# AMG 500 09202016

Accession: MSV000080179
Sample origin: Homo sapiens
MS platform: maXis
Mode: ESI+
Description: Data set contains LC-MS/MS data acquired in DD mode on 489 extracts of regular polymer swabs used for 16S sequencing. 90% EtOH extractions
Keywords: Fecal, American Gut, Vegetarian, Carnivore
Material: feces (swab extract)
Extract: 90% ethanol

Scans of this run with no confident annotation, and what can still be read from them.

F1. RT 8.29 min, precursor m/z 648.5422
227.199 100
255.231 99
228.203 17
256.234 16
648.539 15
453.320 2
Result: Formula candidates: C36H74NO8+ (57% of fragment height); C42H70N3O2+ (57% of fragment height). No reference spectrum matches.

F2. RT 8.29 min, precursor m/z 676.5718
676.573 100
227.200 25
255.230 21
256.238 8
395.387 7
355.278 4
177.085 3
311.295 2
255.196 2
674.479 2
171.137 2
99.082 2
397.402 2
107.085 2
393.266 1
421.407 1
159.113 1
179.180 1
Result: Ion formula probably C38H78NO8+. This scan alone may not settle the call.
Peaks:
- 107.085 C8H11+
- 171.137 C10H19O2+
- 227.200 C14H27O2+
- 255.230 C16H31O2+
- 311.295 C20H39O2+
- 395.387 C26H51O2+
- 397.402 C26H53O2+
- 676.573 C38H78NO8+ precursor

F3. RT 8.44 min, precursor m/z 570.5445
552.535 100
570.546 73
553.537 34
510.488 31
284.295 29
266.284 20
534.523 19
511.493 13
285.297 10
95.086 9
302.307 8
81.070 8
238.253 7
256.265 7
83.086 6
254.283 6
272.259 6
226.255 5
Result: Tentatively the lipid Cer 35:0;O3 (C35H71NO4, [M+H]+).
Peaks:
- 81.070 C6H9+
- 83.086 C6H11+
- 95.086 C7H11+
- 238.253 C16H32N+
- 254.283 C17H36N+
- 266.284 C18H36N+
- 272.259 C16H34NO2+
- 284.295 C18H38NO+
- 510.488 C32H64NO3+
- 534.523 C35H68NO2+
- 552.535 C35H70NO3+
- 570.546 C35H72NO4+ precursor

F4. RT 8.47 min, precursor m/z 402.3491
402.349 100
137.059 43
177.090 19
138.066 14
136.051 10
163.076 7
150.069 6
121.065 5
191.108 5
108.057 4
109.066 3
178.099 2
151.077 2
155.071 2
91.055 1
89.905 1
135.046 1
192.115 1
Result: Low-mass fragments fit 138.066 C6H8N3O+, 121.065 C8H9O+. No formula scored well. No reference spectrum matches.

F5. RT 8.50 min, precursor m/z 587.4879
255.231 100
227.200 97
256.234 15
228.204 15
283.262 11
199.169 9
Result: Ion formula probably C34H67O7+.
Peaks:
- 199.169 C12H23O2+
- 227.200 C14H27O2+
- 255.231 C16H31O2+
- 283.262 C18H35O2+

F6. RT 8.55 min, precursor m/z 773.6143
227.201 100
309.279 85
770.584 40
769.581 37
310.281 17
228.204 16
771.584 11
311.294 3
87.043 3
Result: Ion formula probably C44H85O10+.
Peaks:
- 227.201 C14H27O2+
- 309.279 C20H37O2+
Chance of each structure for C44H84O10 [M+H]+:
- 0.22 CCCCCCCCC=CCCCCCCCC(=O)OCCOCCOCCOCCOCCOCCOCCOC(=O)CCCCCCCCCCC (in silico)
- 0.78 not listed

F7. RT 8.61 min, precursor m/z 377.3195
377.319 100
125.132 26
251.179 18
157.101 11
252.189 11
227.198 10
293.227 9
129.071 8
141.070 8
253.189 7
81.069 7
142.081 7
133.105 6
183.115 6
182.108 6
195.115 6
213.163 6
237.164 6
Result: Low-mass fragments fit 157.101 C12H13+, 141.070 C11H9+, 125.132 C9H17+, 81.069 C6H9+. No formula scored well. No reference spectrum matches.

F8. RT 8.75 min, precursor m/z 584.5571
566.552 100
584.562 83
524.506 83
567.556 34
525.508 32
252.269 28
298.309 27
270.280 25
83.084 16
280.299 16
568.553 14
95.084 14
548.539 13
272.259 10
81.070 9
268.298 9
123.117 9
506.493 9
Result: The ion is C36H74NO4+.

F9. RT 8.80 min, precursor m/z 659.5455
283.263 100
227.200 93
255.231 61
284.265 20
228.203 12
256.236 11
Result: Ion formula probably C38H75O8+. Another ion of the same compound would help confirm this.
Peaks:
- 227.200 C14H27O2+
- 255.231 C16H31O2+
- 283.263 C18H35O2+

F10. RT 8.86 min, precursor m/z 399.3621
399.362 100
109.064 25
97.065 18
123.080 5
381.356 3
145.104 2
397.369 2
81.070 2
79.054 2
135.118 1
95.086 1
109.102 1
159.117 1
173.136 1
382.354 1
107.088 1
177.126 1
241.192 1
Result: [M+H]+ of C28H46O; best candidate, uncertain: campest-4-en-3-one, CC(C)C(C)CCC(C)C1CCC2C3CCC4=CC(=O)CCC4(C)C3CCC12C. Class: Steroids and steroid derivatives.
Peaks:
- 79.054 C6H7+
- 81.070 C6H9+
- 95.086 C7H11+
- 97.065 C6H9O+
- 109.064 C7H9O+
- 109.102 C8H13+
- 123.080 C8H11O+
- 159.117 C12H15+
- 399.362 C28H47O+ precursor
Chance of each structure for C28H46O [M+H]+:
- 0.68 campest-4-en-3-one, CC(C)C(C)CCC(C)C1CCC2C3CCC4=CC(=O)CCC4(C)C3CCC12C
- 0.03 CCC(C)CCCC(C)C1CCC2C3CCC4=CC(=O)CCC4(C)C3CCC12C
- 0.29 not listed

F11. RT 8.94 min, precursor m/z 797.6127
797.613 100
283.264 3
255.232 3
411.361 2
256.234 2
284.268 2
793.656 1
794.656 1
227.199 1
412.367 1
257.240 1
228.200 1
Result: Ion formula probably C44H86NaO10+. Another ion of the same compound would help confirm this.

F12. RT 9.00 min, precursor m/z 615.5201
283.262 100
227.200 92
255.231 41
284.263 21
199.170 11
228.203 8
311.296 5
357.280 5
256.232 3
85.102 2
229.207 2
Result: Ion formula probably C36H71O7+.
Peaks:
- 227.200 C14H27O2+
- 255.231 C16H31O2+
- 283.262 C18H35O2+
Chance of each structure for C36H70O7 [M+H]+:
- 0.43 CCCCCCCCCCCCCCCC(=O)OCCOCCOCCOCCOC(=O)CCCCCCCCCCC
- 0.57 not listed

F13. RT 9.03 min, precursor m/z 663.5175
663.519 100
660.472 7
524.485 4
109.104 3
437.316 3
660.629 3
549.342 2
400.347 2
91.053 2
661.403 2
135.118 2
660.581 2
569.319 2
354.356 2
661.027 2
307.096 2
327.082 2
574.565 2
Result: No formula scored well. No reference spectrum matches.

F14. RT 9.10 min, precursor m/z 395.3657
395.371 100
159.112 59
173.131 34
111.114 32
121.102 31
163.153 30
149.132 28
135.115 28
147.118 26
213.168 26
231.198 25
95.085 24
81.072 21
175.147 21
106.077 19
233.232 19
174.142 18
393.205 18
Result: Low-mass fragments fit 173.131 C13H17+, 159.112 C7H15N2O2+, 149.132 C11H17+, 95.085 C7H11+. No formula scored well. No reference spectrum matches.

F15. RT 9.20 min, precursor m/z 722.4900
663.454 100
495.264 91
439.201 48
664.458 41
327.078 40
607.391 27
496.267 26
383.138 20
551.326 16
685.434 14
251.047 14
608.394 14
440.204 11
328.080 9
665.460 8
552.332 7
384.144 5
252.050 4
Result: Ion formula probably C44H69NO5P+.
Peaks:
- 251.047 C12H12O4P+
- 383.138 C22H24O4P+
- 439.201 C26H32O4P+
- 495.264 C30H40O4P+
- 551.326 C34H48O4P+
- 607.391 C38H56O4P+
- 663.454 C42H64O4P+

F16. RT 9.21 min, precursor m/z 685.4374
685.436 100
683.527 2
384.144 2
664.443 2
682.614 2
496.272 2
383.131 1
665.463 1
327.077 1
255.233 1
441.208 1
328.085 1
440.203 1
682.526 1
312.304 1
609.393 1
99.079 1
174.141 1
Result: Ion formula probably C42H63NaO4P+. Another ion of the same compound would help confirm this.

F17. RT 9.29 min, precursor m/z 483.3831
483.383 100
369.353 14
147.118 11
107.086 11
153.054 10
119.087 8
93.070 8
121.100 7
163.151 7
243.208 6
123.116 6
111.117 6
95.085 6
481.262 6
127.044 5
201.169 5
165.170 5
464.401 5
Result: Ion formula probably C32H51O3+.

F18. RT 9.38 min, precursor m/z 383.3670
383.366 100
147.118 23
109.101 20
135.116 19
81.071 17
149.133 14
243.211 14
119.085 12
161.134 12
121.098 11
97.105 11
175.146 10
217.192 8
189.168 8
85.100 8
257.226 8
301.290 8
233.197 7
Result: The ion is C28H47+. This scan alone may not settle the call.

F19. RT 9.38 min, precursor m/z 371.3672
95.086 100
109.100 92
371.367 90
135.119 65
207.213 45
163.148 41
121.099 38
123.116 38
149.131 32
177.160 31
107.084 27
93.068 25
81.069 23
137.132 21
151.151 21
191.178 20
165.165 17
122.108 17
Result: The ion is C27H47+. This scan alone may not settle the call.

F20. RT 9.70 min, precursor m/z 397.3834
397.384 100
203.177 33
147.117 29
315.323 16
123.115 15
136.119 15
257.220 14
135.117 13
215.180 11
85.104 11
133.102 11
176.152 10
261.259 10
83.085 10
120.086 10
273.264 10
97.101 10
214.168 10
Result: Ion formula probably C29H49+.

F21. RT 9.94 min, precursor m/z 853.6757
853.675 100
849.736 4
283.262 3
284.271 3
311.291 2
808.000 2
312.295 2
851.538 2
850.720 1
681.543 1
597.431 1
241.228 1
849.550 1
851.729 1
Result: Ion formula probably C48H94NaO10+. Another ion of the same compound would help confirm this.

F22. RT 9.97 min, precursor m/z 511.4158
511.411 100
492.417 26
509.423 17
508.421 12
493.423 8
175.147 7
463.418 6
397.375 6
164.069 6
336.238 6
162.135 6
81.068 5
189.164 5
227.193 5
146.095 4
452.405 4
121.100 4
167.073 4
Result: Low-mass fragments fit 146.095 C10H12N+. No formula scored well. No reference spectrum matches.

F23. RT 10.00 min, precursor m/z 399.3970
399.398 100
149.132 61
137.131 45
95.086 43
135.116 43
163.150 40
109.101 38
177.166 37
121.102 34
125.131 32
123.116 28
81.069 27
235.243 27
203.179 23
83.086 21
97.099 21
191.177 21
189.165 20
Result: The ion is C29H51+.

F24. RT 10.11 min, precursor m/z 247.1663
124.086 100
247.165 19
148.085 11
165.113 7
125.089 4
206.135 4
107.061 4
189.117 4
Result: The ion is C12H19N6+. This scan alone may not settle the call.
Peaks:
- 124.086 C6H10N3+
- 165.113 C8H13N4+
- 247.165 C12H19N6+ precursor

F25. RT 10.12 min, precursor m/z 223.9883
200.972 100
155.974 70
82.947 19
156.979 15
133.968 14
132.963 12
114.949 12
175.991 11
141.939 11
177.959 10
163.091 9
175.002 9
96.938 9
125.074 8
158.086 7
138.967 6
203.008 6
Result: Reads as inorganic or metal-containing ion.
